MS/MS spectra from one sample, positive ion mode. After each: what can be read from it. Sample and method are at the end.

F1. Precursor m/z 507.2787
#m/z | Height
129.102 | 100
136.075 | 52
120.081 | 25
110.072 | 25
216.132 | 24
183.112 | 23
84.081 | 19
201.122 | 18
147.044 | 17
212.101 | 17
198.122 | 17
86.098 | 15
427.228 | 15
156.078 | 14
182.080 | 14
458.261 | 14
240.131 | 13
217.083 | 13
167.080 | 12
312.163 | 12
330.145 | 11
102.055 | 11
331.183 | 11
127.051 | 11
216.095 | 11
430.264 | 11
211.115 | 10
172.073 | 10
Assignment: Small ions: 102.055 C4H8NO2+, 84.081 C5H10N+. tR 4.7 min.

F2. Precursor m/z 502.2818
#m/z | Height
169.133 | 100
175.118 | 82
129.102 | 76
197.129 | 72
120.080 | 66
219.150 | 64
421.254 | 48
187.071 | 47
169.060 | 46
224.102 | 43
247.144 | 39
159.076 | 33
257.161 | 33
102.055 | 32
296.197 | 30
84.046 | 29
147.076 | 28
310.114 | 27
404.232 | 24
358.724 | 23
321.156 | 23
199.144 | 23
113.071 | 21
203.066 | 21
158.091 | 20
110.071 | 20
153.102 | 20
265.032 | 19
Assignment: Small ions: 113.071 C5H9N2O+, 102.055 C4H8NO2+, 84.046 C4H6NO+. tR 4.9 min.

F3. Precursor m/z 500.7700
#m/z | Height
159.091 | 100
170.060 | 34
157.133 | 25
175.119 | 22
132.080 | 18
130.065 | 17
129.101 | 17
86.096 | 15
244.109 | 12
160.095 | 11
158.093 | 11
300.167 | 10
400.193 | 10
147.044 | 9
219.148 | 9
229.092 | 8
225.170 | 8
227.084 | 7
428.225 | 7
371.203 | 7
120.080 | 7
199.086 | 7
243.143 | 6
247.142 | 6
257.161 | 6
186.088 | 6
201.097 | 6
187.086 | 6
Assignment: Small ions: 86.096 C5H12N+. tR 4.7 min.

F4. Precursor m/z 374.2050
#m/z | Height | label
120.081 | 100 | 
129.101 | 37 | 
166.085 | 35 | 
287.170 | 29 | C12H23N4O4+ loss of C3H5NO2
169.134 | 24 | C9H17N2O+
84.082 | 23 | C5H10N+
86.096 | 19 | C5H12N+
197.128 | 19 | C10H17N2O2+
186.124 | 19 | C8H16N3O2+
121.083 | 18 | 
181.132 | 16 | C10H17N2O+
132.103 | 13 | C6H14NO2+
130.089 | 13 | 
131.115 | 11 | 
269.159 | 11 | C12H21N4O3+
243.134 | 11 | C11H19N2O4+
102.054 | 11 | C4H8NO2+
199.107 | 10 | C9H15N2O3+
169.095 | 10 | 
215.139 | 10 | C10H19N2O3+
233.165 | 9 | C14H21N2O+
238.120 | 9 | C11H16N3O3+
139.051 | 9 | C6H7N2O2+
187.145 | 9 | C9H19N2O2+
224.140 | 9 | C11H18N3O2+
185.131 | 8 | 
103.056 | 8 | 
252.168 | 8 | 
Assignment: Ion formula probably C15H28N5O6+. The call may need more than this one scan. tR 4.8 min.

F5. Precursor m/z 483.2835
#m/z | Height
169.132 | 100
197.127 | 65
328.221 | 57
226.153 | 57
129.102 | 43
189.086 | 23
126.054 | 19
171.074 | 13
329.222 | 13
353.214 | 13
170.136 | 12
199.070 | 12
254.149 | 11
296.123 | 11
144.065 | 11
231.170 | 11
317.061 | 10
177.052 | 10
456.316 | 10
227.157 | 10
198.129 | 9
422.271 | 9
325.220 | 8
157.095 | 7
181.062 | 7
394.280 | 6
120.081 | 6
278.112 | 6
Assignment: Unassigned. tR 4.8 min.

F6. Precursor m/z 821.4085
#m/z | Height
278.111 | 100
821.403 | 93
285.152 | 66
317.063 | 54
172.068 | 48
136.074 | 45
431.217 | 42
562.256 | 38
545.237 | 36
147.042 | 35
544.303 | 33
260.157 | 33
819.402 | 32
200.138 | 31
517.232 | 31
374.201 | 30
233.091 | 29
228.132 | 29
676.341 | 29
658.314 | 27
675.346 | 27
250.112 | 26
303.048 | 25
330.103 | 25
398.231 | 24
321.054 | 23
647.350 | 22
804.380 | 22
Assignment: Precursor loses NH3 to 804.380, C6H10O4 to 675.346. tR 4.8 min.

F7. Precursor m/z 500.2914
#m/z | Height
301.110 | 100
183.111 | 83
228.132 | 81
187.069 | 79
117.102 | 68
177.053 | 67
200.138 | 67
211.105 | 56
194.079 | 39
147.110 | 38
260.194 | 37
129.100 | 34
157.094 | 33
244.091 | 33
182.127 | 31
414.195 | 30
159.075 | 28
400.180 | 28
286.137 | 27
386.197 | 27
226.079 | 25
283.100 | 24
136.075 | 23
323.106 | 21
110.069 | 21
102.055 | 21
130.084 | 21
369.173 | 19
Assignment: Small ions: 117.102 C5H13N2O+, 102.055 C4H8NO2+. tR 4.8 min.

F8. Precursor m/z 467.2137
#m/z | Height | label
317.065 | 100 | 
233.164 | 92 | C14H21N2O+
110.071 | 92 | C5H8N3+
120.081 | 85 | 
187.106 | 75 | C8H15N2O3+
446.734 | 74 | 
147.043 | 70 | C9H7O2+
346.712 | 66 | 
136.075 | 54 | C8H10NO+
86.097 | 47 | C5H12N+
262.154 | 40 | C14H20N3O2+
425.214 | 39 | 
166.087 | 37 | C9H12NO2+
310.114 | 35 | 
129.103 | 34 | 
213.085 | 33 | 
447.236 | 29 | 
261.160 | 27 | C15H21N2O2+
115.087 | 27 | C5H11N2O+
119.050 | 26 | C8H7O+
234.167 | 25 | 
377.174 | 25 | 
227.113 | 24 | 
171.147 | 24 | 
347.215 | 24 | 
185.094 | 23 | 
361.214 | 22 | C20H29N2O4+
321.153 | 22 | 
Assignment: C21H31N4O8+; most likely C21H30N4O8 as [M+H]+. No structure assigned. This scan alone may not settle the call. tR 4.7 min.
Structure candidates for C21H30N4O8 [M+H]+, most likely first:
  CC(C)C(NC(=O)C(N)CC(=O)O)C(=O)NC(CO)C(=O)NC(Cc1ccccc1)C(=O)O (in silico) (0.15)
  none of these (0.85)

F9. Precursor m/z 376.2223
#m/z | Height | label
120.081 | 100 | 
233.164 | 27 | C14H21N2O+
116.070 | 26 | C5H10NO2+
173.129 | 21 | C8H17N2O2+
121.082 | 19 | 
86.096 | 17 | C5H12N+
129.103 | 17 | 
110.073 | 16 | 
211.122 | 11 | C14H15N2+
347.214 | 10 | 
112.085 | 10 | 
234.165 | 9 | 
84.079 | 8 | 
159.084 | 7 | 
117.072 | 7 | 
207.125 | 7 | 
200.140 | 6 | 
186.117 | 6 | 
165.056 | 6 | 
201.142 | 6 | 
113.109 | 6 | C6H13N2+
147.118 | 6 | C11H15+
162.104 | 6 | 
276.183 | 5 | 
169.083 | 5 | 
167.079 | 5 | 
98.057 | 5 | 
144.093 | 5 | 
Assignment: Ion formula probably C20H30N3O4+. tR 4.7 min.
Structure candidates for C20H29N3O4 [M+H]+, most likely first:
  Leu-Phe-Pro, CC(C)CC(N)C(=O)NC(Cc1ccccc1)C(=O)N1CCCC1C(=O)O (0.20)
  Ile-Phe-Pro, CCC(C)C(N)C(=O)NC(Cc1ccccc1)C(=O)N1CCCC1C(=O)O (0.08)
  Phe-Ile-Pro, CCC(C)C(NC(=O)C(N)Cc1ccccc1)C(=O)N1CCCC1C(=O)O (0.08)
  Phe-Leu-Pro, CC(C)CC(NC(=O)C(N)Cc1ccccc1)C(=O)N1CCCC1C(=O)O (0.05)
  none of these (0.59)

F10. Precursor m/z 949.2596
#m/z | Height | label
317.066 | 100 | C16H13O7+
479.118 | 14 | C22H23O12+
787.206 | 13 | C37H39O19+
318.068 | 13 | 
949.259 | 8 | C43H49O24+ precursor
788.211 | 4 | 
480.120 | 3 | 
319.069 | 2 | 
Assignment: [M]+ of C43H49O24; a weak lead is COc1cc(-c2[o+]c3cc(O)cc(OC4OC(CO)C(O)C(O)C4O)c3cc2OC2OC(COC3OC(C)C(OC(=O)C=Cc4ccc(O)c(O)c4)C(O)C3O)C(O)C(O)C2O)cc(O)c1O or something close to it. tR 4.7 min.
Structure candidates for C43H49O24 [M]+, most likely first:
  COc1cc(-c2[o+]c3cc(O)cc(OC4OC(CO)C(O)C(O)C4O)c3cc2OC2OC(COC3OC(C)C(OC(=O)C=Cc4ccc(O)c(O)c4)C(O)C3O)C(O)C(O)C2O)cc(O)c1O (0.38)
  COc1cc(-c2[o+]c3cc(O)cc(OC4OC(CO)C(O)C(O)C4O)c3cc2OC2OC(COC3OC(C)C(O)C(O)C3O)C(O)C(OC(=O)C=Cc3ccc(O)c(O)c3)C2O)cc(O)c1O (0.06)
  none of these (0.56)

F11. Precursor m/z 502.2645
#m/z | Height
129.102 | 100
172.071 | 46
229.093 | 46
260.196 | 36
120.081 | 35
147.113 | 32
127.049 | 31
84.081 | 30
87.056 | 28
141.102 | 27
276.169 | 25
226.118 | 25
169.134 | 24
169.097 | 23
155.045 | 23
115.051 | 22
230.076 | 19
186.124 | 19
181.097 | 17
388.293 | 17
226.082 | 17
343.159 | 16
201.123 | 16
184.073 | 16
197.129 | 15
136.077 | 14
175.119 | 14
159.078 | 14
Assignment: Small ions: 87.056 C3H7N2O+, 84.081 C5H10N+. tR 4.8 min.

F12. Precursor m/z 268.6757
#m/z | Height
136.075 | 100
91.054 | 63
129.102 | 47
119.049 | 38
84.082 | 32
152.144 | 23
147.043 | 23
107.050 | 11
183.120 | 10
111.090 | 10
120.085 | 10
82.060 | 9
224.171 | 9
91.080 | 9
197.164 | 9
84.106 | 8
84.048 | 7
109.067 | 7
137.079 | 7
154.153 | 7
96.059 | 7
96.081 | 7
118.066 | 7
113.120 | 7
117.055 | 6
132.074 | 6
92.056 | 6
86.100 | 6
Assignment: Unknown. tR 4.8 min.

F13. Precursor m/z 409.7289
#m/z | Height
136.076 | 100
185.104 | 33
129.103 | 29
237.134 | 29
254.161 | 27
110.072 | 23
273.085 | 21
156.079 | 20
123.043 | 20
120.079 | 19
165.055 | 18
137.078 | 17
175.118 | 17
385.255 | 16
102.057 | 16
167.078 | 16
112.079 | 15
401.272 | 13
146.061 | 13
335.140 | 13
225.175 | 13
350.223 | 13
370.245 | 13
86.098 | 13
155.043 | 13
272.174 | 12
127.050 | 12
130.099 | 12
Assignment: Unassigned. tR 4.8 min.

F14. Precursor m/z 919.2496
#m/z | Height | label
303.050 | 100 | C15H11O7+
304.053 | 15 | 
465.102 | 13 | C21H21O12+
757.196 | 10 | C36H37O18+
919.249 | 7 | C42H47O23+ precursor
758.200 | 5 | 
466.107 | 4 | 
305.055 | 2 | 
Assignment: [M]+ of C42H47O23; a weak lead is Delphinidin-3-coumaroyl rutinoside-5-glucoside, CC1OC(OCC2OC(Oc3cc4c(OC5OC(CO)C(O)C(O)C5O)cc(O)cc4[o+]c3-c3cc(O)c(O)c(O)c3)C(O)C(O)C2O)C(O)C(O)C1OC(=O)C=Cc1ccc(O)cc1 or something close to it. tR 4.7 min.
Structure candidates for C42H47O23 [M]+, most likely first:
  Delphinidin-3-coumaroyl rutinoside-5-glucoside, CC1OC(OCC2OC(Oc3cc4c(OC5OC(CO)C(O)C(O)C5O)cc(O)cc4[o+]c3-c3cc(O)c(O)c(O)c3)C(O)C(O)C2O)C(O)C(O)C1OC(=O)C=Cc1ccc(O)cc1 (0.54)
  CC1OC(OCC2OC(Oc3cc4c(OC5OC(CO)C(O)C(O)C5O)cc(O)cc4[o+]c3-c3cc(O)c(O)c(O)c3)C(O)C(O)C2O)C(O)C(OC(=O)C=Cc2ccc(O)cc2)C1O (0.04)
  none of these (0.42)

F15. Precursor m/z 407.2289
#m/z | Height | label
120.080 | 100 | 
276.133 | 68 | C14H18N3O3+
166.086 | 58 | C9H12NO2+
129.102 | 48 | 
86.096 | 45 | C5H12N+
277.120 | 45 | 
131.118 | 32 | C6H15N2O+
169.133 | 30 | C9H17N2O+
231.114 | 26 | C13H15N2O2+
208.099 | 23 | 
197.127 | 20 | C10H17N2O2+
136.074 | 17 | 
103.056 | 16 | 
226.120 | 16 | C10H16N3O3+
295.165 | 15 | C15H23N2O4+
215.140 | 15 | C10H19N2O3+
159.092 | 14 | C10H11N2+
187.087 | 14 | C11H11N2O+
242.153 | 14 | 
129.067 | 13 | C5H9N2O2+
225.124 | 12 | C11H17N2O3+
230.132 | 12 | 
209.094 | 12 | 
175.090 | 11 | 
132.080 | 11 | C9H10N+
144.080 | 11 | C10H10N+
278.120 | 10 | C18H16NO2+
309.154 | 10 | C14H21N4O4+ loss of C6H10O
Assignment: C20H31N4O5+; most likely C20H30N4O5 as [M+H]+. No structure assigned. tR 4.8 min.
Structure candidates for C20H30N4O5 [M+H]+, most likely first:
  Leu-Gln-Phe, CC(C)CC(N)C(=O)NC(CCC(N)=O)C(=O)NC(Cc1ccccc1)C(=O)O (0.07)
  Ile-Gln-Phe, CCC(C)C(N)C(=O)NC(CCC(N)=O)C(=O)NC(Cc1ccccc1)C(=O)O (0.07)
  none of these (0.86)

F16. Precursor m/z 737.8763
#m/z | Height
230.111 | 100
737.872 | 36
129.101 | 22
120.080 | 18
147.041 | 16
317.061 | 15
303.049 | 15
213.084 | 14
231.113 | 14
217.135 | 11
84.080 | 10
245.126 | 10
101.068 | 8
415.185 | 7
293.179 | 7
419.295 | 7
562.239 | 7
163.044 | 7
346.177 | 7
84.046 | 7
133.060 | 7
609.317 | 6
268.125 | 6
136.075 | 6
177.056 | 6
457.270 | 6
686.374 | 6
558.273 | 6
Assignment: Small ions: 84.080 C5H10N+, 84.046 C4H6NO+. tR 4.8 min.

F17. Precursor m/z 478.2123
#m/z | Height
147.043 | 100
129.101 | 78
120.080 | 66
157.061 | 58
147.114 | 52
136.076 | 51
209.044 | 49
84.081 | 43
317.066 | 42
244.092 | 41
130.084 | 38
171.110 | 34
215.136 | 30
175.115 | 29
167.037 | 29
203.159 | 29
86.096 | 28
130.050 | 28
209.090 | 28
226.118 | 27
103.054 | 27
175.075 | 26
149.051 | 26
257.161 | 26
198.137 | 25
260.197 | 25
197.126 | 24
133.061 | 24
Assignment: Small ions: 130.050 C5H8NO3+, 103.054 C8H7+, 86.096 C5H12N+, 84.081 C5H10N+. tR 4.7 min.

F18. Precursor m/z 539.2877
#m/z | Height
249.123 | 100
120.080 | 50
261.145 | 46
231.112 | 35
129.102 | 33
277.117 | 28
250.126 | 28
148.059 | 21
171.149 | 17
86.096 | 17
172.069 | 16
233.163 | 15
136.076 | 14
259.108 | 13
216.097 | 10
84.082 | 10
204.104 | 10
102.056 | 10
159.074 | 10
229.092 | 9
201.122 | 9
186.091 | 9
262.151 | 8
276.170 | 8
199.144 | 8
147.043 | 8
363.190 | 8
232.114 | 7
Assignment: Small ions: 86.096 C5H12N+, 84.082 C5H10N+. tR 4.7 min.

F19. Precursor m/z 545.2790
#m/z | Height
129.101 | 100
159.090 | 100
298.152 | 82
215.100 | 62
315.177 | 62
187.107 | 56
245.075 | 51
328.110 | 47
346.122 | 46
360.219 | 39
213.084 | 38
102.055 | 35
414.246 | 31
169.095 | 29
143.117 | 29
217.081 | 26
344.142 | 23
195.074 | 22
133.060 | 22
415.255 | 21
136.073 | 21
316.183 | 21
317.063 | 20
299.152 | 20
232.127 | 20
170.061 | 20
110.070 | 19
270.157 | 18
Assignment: Small ions: 102.055 C4H8NO2+. tR 4.8 min.

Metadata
Organism or sample type: Solanum tuberosum
MS platform: maXis Impact
Preparation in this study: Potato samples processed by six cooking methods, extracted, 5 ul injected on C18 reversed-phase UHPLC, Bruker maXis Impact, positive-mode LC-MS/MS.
Run details: method: C18 reversed-phase, positive polarity, maXis Impact; material: potato tuber; treatment: Baked; strain: All Blue; flesh color: Purple
Dataset: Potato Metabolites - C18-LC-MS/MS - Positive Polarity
